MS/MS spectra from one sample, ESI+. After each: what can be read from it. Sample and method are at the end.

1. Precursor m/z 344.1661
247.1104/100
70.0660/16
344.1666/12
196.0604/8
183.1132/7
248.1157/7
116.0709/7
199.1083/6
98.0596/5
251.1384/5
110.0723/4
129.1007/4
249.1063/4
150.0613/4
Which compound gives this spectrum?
Low-mass fragments fit 116.0709 C5H10NO2+, 98.0596 C5H8NO+. No confident formula. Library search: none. Elutes at 46 s.

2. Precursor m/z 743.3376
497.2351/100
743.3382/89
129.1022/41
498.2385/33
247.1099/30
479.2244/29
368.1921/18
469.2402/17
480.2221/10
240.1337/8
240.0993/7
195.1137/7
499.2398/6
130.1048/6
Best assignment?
Likely formula C31H50N8O11S ([M+H]+, ion C31H51N8O11S+). (p = 0.87). Elutes at 85 s.
Structure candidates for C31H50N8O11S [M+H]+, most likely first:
- 0.17 CSCCC(NC(=O)C1CCCN1C(=O)C(CCC(=O)O)NC(=O)C(CCCCN)NC(=O)C(CCC(N)=O)NC(=O)C1CCC(=O)N1)C(=O)O (in silico)
- 0.83 something else
Peaks:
- 743.3382 C31H51N8O11S+ (precursor)
- 240.1337 C11H18N3O3+
- 240.0993 C11H10N7+
- 129.1022 C6H13N2O+

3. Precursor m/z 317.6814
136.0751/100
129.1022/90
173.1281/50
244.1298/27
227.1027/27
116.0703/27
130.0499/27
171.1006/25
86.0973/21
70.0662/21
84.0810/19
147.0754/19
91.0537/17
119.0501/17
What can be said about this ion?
Low-mass fragments fit 116.0703 C5H10NO2+, 91.0537 C7H7+, 84.0810 C5H10N+. Commonly read as 91.0537 (benzyl or tropylium), 84.0810 (lysine or pipecolate immonium), though other structures fit. No confident formula. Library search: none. Elutes at 115 s.

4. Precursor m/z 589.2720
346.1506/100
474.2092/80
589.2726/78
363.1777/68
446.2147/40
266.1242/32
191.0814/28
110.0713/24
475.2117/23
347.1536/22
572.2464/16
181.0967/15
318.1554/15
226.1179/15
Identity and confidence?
Likely formula C26H36N8O8 ([M+H]+, ion C26H37N8O8+). (p = 0.82). Elutes at 50 s.
Structure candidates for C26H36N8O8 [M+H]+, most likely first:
- 0.14 NC(=O)CCC(NC(=O)C(Cc1cnc[nH]1)NC(=O)C1CCCN1C(=O)C1CCC(=O)N1)C(=O)N1CCCC1C(=O)O (in silico)
- 0.86 something else
Peaks:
- 589.2726 C26H37N8O8+ (precursor)
- 572.2464 C26H34N7O8+ loss of NH3
- 474.2092 C21H28N7O6+
- 446.2147 C20H28N7O5+
- 363.1777 C16H23N6O4+
- 346.1506 C16H20N5O4+
- 266.1242 C11H16N5O3+
- 226.1179 C10H16N3O3+
- 191.0814 C10H11N2O2+
- 181.0967 C9H13N2O2+
- 110.0713 C5H8N3+

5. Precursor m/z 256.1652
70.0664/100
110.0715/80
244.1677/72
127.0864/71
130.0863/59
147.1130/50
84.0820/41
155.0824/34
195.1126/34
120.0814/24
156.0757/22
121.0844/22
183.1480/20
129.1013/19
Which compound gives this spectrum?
The ion is C12H22N3O3+. This ion alone may not settle the call. (p = 0.95). Elutes at 48 s.
Peaks:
- 195.1126 C10H15N2O2+ loss of C2H7NO
- 183.1480 C10H19N2O+ loss of C2H3NO2
- 156.0757 C6H10N3O2+
- 147.1130 C6H15N2O2+
- 130.0863 C6H12NO2+
- 129.1013 C6H13N2O+
- 127.0864 C6H11N2O+
- 110.0715 C5H8N3+

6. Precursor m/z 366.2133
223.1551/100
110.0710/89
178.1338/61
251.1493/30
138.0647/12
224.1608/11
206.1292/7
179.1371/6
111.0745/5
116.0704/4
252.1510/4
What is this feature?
Tentatively CC(C)CC(NC(=O)C(N)Cc1cnc[nH]1)C(=O)N1CCCC1C(=O)O or a related isomer (C17H27N5O4, [M+H]+). (p = 0.53). Elutes at 69 s.
Structure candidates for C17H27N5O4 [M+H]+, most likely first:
- 0.26 CC(C)CC(NC(=O)C(N)Cc1cnc[nH]1)C(=O)N1CCCC1C(=O)O
- 0.16 CCC(C)C(NC(=O)C(N)Cc1cnc[nH]1)C(=O)N1CCCC1C(=O)O
- 0.58 something else
Peaks:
- 251.1493 C12H19N4O2+
- 223.1551 C11H19N4O+
- 206.1292 C11H16N3O+
- 178.1338 C10H16N3+
- 116.0704 C5H10NO2+
- 110.0710 C5H8N3+

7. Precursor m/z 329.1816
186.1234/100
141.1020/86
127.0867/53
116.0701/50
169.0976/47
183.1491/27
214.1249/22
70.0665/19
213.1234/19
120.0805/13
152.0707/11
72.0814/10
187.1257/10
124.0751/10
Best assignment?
Tentatively Asn-Val-Pro, CC(C)C(NC(=O)C(N)CC(N)=O)C(=O)N1CCCC1C(=O)O or a related isomer (C14H24N4O5, [M+H]+). Class: Carboxylic acids and derivatives. (p = 0.51). Elutes at 35 s.
Structure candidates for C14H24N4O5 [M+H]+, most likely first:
- 0.41 Asn-Val-Pro, CC(C)C(NC(=O)C(N)CC(N)=O)C(=O)N1CCCC1C(=O)O
- 0.59 something else
Peaks:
- 213.1234 C10H17N2O3+
- 186.1234 C8H16N3O2+
- 183.1491 C10H19N2O+
- 169.0976 C8H13N2O2+
- 152.0707 C8H10NO2+
- 141.1020 C7H13N2O+
- 127.0867 C6H11N2O+
- 124.0751 C7H10NO+
- 116.0701 C5H10NO2+
- 72.0814 C4H10N+

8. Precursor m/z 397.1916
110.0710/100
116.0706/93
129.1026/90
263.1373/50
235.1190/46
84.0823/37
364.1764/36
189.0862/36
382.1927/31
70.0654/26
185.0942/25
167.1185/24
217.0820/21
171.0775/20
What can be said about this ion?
Low-mass fragments fit 129.1026 C6H13N2O+, 116.0706 C5H10NO2+, 110.0710 C5H8N3+, 70.0654 C4H8N+. Commonly read as 110.0710 (histidine immonium), 70.0654 (proline immonium), though other structures fit. No confident formula. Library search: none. Elutes at 71 s.

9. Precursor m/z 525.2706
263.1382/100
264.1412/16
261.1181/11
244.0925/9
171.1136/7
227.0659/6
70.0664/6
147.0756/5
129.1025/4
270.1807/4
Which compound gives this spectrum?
Tentative composition C28H37N4O6+. (p = 0.77). Elutes at 74 s.
Peaks:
- 270.1807 C13H24N3O3+
- 263.1382 C14H19N2O3+
- 261.1181 C9H17N4O5+
- 244.0925 C9H14N3O5+
- 227.0659 C9H11N2O5+
- 171.1136 C8H15N2O2+
- 147.0756 C5H11N2O3+
- 129.1025 C6H13N2O+

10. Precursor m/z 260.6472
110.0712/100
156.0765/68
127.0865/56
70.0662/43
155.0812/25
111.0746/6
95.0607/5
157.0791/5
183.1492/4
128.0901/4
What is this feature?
No confident formula. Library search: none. Elutes at 50 s.

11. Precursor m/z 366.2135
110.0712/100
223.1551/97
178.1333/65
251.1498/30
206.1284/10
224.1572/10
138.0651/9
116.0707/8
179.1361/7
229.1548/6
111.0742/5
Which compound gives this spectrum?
Tentatively CC(C)CC(NC(=O)C(N)Cc1cnc[nH]1)C(=O)N1CCCC1C(=O)O or a related isomer (C17H27N5O4, [M+H]+). (p = 0.53). Elutes at 36 s.
Structure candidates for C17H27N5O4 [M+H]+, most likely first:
- 0.26 CC(C)CC(NC(=O)C(N)Cc1cnc[nH]1)C(=O)N1CCCC1C(=O)O
- 0.16 CCC(C)C(NC(=O)C(N)Cc1cnc[nH]1)C(=O)N1CCCC1C(=O)O
- 0.58 something else
Peaks:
- 251.1498 C12H19N4O2+
- 229.1548 C11H21N2O3+
- 223.1551 C11H19N4O+
- 206.1284 C11H16N3O+
- 178.1333 C10H16N3+
- 138.0651 C6H8N3O+
- 116.0707 C5H10NO2+
- 110.0712 C5H8N3+

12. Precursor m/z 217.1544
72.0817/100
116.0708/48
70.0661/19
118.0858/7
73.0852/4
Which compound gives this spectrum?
The ion is C10H21N2O3+. A better scan would help confirm this. Elutes at 26 s.

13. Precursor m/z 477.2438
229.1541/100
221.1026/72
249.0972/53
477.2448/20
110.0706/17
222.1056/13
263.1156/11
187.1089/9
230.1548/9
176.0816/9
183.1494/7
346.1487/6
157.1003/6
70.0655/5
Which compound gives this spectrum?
Low-mass fragments fit 110.0706 C5H8N3+, 70.0655 C4H8N+. Commonly read as 110.0706 (histidine immonium), though other structures fit. No confident formula. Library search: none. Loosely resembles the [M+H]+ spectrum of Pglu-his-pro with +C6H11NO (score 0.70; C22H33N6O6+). Elutes at 120 s.

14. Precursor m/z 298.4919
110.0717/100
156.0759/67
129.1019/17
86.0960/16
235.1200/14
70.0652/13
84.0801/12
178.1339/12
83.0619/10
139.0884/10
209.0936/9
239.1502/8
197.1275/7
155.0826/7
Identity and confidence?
Low-mass fragments fit 86.0960 C5H12N+, 84.0801 C5H10N+, 70.0652 C4H8N+. Commonly read as 86.0960 (leucine or isoleucine immonium), though other structures fit. No confident formula. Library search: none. Elutes at 111 s.

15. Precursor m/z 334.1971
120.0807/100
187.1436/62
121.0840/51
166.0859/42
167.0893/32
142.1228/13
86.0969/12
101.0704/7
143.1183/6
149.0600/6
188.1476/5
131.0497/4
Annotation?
Likely formula C14H27N3O6 ([M+H]+, ion C14H28N3O6+). A better scan would help confirm this. (p = 0.89). Elutes at 32 s.
Structure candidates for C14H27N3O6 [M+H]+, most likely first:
- 0.12 Leu-Thr-Thr, CC(C)CC(N)C(=O)NC(C(=O)NC(C(=O)O)C(C)O)C(C)O
- 0.07 Ile-Thr-Thr, CCC(C)C(N)C(=O)NC(C(=O)NC(C(=O)O)C(C)O)C(C)O
- 0.81 something else
Peaks:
- 187.1436 C9H19N2O2+
- 166.0859 C9H12NO2+
- 149.0600 C9H9O2+
- 143.1183 C7H15N2O+
- 142.1228 C8H16NO+
- 131.0497 C9H7O+
- 101.0704 C4H9N2O+
- 86.0969 C5H12N+

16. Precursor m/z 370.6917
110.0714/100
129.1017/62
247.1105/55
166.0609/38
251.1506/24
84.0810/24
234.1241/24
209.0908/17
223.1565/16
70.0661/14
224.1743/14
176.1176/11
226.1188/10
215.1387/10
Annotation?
Low-mass fragments fit 129.1017 C6H13N2O+, 110.0714 C5H8N3+, 84.0810 C5H10N+. Commonly read as 110.0714 (histidine immonium), 84.0810 (lysine or pipecolate immonium), though other structures fit. No confident formula. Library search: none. Elutes at 65 s.

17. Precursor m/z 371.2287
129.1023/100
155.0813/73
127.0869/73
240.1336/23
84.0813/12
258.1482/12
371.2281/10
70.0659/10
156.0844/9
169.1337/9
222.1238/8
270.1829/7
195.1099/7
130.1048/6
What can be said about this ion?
The ion is C17H31N4O5+. A better scan would help confirm this. (p = 0.96). Elutes at 110 s.
Structure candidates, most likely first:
- 0.05 Glu-Lys-Leu, CC(C)CC(NC(=O)C(CCCCN)NC(=O)C(N)CCC(=O)O)C(=O)O as [M+H-H2O]+
- 0.04 CC(C)CC(NC(=O)C(CCCCN)NC(=O)C1CCC(=O)N1)C(=O)O as [M+H]+ (in silico)
- 0.04 Glu-Lys-Ile, CCC(C)C(NC(=O)C(CCCCN)NC(=O)C(N)CCC(=O)O)C(=O)O as [M+H-H2O]+
- 0.87 something else
Peaks:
- 371.2281 C17H31N4O5+ (precursor)
- 258.1482 C16H20NO2+
- 240.1336 C11H18N3O3+
- 222.1238 C11H16N3O2+
- 169.1337 C9H17N2O+
- 155.0813 C7H11N2O2+
- 129.1023 C6H13N2O+
- 127.0869 C6H11N2O+
- 84.0813 C5H10N+
- 70.0659 C4H8N+

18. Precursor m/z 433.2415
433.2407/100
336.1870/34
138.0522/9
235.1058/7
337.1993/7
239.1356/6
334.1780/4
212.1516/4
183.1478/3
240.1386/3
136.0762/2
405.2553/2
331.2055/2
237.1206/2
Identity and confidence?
The ion is C20H34N4NaO5+. (p = 0.98). Elutes at 119 s.
Peaks:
- 433.2407 C20H34N4NaO5+ (precursor)
- 237.1206 C10H18N2NaO3+
- 235.1058 C10H16N2NaO3+
- 138.0522 C5H9NNaO2+
- 136.0762 C8H10NO+

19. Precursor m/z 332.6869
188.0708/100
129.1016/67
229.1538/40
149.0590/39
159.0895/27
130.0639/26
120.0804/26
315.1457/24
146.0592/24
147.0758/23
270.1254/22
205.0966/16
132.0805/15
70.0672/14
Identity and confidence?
Low-mass fragments fit 132.0805 C9H10N+. No confident formula. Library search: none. Elutes at 95 s.

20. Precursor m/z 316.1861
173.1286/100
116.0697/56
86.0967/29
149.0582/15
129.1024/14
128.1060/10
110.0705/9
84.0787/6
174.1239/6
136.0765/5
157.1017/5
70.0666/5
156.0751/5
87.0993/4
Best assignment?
Likely formula C14H25N3O5 ([M+H]+, ion C14H26N3O5+). (p = 0.95). Elutes at 99 s.
Structure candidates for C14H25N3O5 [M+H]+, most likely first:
- 0.22 Ser-Ile-Pro, CCC(C)C(NC(=O)C(N)CO)C(=O)N1CCCC1C(=O)O
- 0.17 Ser-Leu-Pro, CC(C)CC(NC(=O)C(N)CO)C(=O)N1CCCC1C(=O)O
- 0.61 something else
Peaks:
- 174.1239 C7H16N3O2+
- 173.1286 C8H17N2O2+
- 157.1017 C12H13+
- 149.0582 C7H7N3O+•
- 136.0765 C8H10NO+
- 129.1024 C6H13N2O+
- 128.1060 C7H14NO+
- 116.0697 C5H10NO2+
- 110.0705 C5H8N3+
- 86.0967 C5H12N+

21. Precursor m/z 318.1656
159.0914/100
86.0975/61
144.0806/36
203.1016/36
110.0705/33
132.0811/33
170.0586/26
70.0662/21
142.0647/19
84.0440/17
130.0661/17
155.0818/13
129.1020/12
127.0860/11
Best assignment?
Tentative composition C13H24N3O6+. A better scan would help confirm this. (p = 0.75). Elutes at 42 s.
Peaks:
- 203.1016 C8H15N2O4+
- 159.0914 C10H11N2+
- 155.0818 C7H11N2O2+
- 144.0806 C10H10N+
- 142.0647 C10H8N+
- 132.0811 C9H10N+
- 129.1020 C6H13N2O+
- 127.0860 C6H11N2O+
- 110.0705 C5H8N3+
- 84.0440 C4H6NO+

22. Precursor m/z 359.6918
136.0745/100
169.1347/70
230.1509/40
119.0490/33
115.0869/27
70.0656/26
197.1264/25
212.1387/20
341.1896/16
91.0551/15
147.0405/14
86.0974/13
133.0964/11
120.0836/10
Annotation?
Low-mass fragments fit 133.0964 C5H13N2O2+, 115.0869 C5H11N2O+, 70.0656 C4H8N+. Commonly read as 70.0656 (proline immonium), though other structures fit. No confident formula. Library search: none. Elutes at 117 s.

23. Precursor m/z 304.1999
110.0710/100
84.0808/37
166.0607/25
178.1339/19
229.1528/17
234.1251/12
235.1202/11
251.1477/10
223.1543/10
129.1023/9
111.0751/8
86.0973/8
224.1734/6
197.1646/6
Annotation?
Low-mass fragments fit 129.1023 C6H13N2O+, 110.0710 C5H8N3+, 84.0808 C5H10N+. Commonly read as 110.0710 (histidine immonium), 84.0808 (lysine or pipecolate immonium), though other structures fit. No confident formula. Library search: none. Elutes at 84 s.

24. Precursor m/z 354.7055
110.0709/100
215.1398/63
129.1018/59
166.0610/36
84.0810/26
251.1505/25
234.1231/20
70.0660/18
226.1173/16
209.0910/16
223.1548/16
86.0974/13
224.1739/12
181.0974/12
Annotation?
Low-mass fragments fit 129.1018 C6H13N2O+, 110.0709 C5H8N3+, 84.0810 C5H10N+. Commonly read as 110.0709 (histidine immonium), 84.0810 (lysine or pipecolate immonium), though other structures fit. No confident formula. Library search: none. Elutes at 52 s.

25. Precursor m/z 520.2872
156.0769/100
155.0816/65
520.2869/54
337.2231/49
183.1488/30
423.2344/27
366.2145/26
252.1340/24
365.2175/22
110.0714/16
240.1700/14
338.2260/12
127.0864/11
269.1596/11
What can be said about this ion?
Low-mass fragments fit 156.0769 C6H10N3O2+, 155.0816 C7H11N2O2+, 127.0864 C6H11N2O+, 110.0714 C5H8N3+. Commonly read as 110.0714 (histidine immonium), though other structures fit. No confident formula. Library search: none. Elutes at 45 s.

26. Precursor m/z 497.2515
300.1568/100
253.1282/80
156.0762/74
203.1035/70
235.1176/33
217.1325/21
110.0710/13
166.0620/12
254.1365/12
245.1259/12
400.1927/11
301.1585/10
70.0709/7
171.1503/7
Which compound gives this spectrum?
Low-mass fragments fit 156.0762 C6H10N3O2+, 110.0710 C5H8N3+. No confident formula. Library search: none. Elutes at 82 s.

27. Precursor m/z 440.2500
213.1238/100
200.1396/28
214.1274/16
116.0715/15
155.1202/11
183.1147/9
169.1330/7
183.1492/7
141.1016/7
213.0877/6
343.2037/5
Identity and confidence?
Likely formula C20H33N5O6 ([M+H]+, ion C20H34N5O6+). Class: Polypeptides. (p = 0.81). Elutes at 82 s.
Structure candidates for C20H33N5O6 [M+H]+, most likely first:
- 0.13 CCC(C)C(NC(=O)C(N)CC(N)=O)C(=O)N1CCCC1C(=O)N1CCCC1C(=O)O (in silico)
- 0.87 something else
Peaks:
- 213.1238 C10H17N2O3+
- 200.1396 C9H18N3O2+
- 183.1492 C10H19N2O+
- 169.1330 C9H17N2O+
- 141.1016 C7H13N2O+

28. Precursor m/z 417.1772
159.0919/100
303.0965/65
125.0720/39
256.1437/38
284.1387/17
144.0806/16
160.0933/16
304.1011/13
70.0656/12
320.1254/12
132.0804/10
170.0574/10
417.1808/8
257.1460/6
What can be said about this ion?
[M+H]+ of C20H24N4O6; probably O=C(O)CC(NC(=O)C(Cc1c[nH]c2ccccc12)NC(=O)C1CCCN1)C(=O)O or a near isomer. (p = 0.75). Elutes at 101 s.
Structure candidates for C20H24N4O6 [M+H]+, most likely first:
- 0.75 O=C(O)CC(NC(=O)C(Cc1c[nH]c2ccccc12)NC(=O)C1CCCN1)C(=O)O
- 0.25 something else
Peaks:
- 417.1808 C20H25N4O6+ (precursor)
- 303.0965 C15H15N2O5+
- 284.1387 C16H18N3O2+
- 256.1437 C15H18N3O+
- 159.0919 C10H11N2+
- 144.0806 C10H10N+
- 132.0804 C9H10N+
- 70.0656 C4H8N+

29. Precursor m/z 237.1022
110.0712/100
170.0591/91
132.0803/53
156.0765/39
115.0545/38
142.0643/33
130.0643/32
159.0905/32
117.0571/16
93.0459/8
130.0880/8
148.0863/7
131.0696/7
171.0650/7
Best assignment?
Low-mass fragments fit 142.0643 C10H8N+, 115.0545 C9H7+. No confident formula. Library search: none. Elutes at 72 s.

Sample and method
Source given for the study: food metagenome
Mass spectrometer: maXis
Material: Cheese_cow_semi_hard_or_soft
Setting: solid material, frozen
Extract: ethanol-water (19:1)
Method: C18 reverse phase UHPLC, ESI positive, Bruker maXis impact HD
Project: GFOP - Food - Beverage - Data set 1
Keywords: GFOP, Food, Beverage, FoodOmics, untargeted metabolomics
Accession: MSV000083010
